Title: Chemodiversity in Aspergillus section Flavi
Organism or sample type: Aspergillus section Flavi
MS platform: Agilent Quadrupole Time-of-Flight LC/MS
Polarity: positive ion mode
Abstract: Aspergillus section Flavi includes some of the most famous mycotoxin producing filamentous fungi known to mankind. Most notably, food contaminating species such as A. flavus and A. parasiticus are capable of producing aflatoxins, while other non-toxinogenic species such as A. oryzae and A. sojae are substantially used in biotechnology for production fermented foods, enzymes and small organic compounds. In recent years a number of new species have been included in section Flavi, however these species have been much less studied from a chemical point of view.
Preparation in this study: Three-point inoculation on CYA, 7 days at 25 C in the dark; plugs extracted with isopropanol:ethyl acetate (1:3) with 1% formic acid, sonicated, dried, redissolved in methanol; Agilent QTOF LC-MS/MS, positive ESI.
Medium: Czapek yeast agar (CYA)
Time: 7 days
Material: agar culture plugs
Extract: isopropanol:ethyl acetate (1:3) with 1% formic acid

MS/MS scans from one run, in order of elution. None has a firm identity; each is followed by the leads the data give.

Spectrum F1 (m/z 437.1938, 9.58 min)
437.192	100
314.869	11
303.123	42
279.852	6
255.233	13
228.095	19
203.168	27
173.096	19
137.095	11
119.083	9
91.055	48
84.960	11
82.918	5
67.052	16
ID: Tentative composition C24H30NaO6+. A better scan would help confirm this. Confidence 0.69.
Annotated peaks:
  437.192 = precursor
  303.123 = C17H19O5+
  173.096 = C12H13O+
  137.095 = C9H13O+
  91.055 = C7H7+

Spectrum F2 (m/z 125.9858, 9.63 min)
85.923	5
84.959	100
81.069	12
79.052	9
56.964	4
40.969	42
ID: Reads as inorganic or metal-containing ion. Confidence 0.80.

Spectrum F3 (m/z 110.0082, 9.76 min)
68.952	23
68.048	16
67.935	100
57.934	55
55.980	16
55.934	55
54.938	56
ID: Reads as inorganic or metal-containing ion. A better scan would help confirm this. Confidence 0.77.
